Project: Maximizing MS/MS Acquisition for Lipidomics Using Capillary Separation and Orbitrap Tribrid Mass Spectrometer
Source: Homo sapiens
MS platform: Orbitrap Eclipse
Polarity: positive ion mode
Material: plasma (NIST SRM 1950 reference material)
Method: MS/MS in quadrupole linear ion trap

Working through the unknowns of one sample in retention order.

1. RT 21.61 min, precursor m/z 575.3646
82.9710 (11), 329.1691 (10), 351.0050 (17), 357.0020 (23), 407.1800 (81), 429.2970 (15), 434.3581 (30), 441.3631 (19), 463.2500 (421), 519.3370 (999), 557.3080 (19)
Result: Candidate ion formulas, none certain: C27H51N4O9+ (68% of fragment height). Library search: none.

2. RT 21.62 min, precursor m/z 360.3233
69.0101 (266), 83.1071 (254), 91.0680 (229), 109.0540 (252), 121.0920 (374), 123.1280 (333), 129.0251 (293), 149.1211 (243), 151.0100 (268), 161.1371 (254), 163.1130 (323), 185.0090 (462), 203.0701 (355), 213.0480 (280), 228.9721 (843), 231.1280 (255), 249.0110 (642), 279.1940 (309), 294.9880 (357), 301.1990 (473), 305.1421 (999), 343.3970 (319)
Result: Formula: undetermined. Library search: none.

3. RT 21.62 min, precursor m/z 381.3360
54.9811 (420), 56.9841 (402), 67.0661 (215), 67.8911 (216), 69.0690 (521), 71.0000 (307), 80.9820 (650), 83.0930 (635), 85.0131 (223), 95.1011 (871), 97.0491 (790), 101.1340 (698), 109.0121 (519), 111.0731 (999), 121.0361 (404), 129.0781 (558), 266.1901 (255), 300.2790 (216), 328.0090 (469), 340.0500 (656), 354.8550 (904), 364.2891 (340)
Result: Formula: undetermined. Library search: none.

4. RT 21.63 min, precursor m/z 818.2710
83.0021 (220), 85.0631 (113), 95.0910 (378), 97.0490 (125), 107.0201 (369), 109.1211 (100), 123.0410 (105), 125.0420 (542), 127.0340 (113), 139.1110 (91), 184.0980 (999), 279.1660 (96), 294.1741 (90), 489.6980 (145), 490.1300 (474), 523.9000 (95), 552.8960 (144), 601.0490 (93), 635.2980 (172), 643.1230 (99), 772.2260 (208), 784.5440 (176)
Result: Precursor loses C2H6O to 772.2260. Formula: undetermined. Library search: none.

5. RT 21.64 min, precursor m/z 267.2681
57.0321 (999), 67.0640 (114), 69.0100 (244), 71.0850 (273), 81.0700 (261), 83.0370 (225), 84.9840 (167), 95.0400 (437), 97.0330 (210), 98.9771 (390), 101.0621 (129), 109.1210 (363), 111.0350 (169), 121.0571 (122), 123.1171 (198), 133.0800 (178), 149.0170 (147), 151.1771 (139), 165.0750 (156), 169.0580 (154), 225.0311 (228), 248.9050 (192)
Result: Formula: undetermined. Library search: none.

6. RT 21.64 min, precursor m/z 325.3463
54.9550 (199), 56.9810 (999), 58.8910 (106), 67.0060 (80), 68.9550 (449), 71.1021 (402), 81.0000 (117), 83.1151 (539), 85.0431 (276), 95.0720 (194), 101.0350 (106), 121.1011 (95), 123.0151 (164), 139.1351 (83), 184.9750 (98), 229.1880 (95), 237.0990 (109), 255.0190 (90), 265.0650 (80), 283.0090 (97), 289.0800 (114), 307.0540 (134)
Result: Formula: undetermined. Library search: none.

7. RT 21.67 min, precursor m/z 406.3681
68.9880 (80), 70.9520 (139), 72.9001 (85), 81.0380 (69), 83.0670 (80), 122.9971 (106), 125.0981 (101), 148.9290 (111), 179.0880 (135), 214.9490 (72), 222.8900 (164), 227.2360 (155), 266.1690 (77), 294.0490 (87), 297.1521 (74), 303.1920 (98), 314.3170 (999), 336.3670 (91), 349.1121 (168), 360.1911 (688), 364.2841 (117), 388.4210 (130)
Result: Tentative composition C26H48NO2+.

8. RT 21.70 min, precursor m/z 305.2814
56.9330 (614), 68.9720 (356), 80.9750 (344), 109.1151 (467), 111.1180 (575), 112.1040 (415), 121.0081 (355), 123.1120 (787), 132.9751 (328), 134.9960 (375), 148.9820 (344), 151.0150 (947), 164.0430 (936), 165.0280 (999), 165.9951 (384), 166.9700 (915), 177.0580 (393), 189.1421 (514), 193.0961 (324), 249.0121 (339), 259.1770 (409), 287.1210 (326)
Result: The ion is C19H38NaO+. This ion alone may not settle the call. Some main peaks are unassigned, so the spectrum may be mixed.
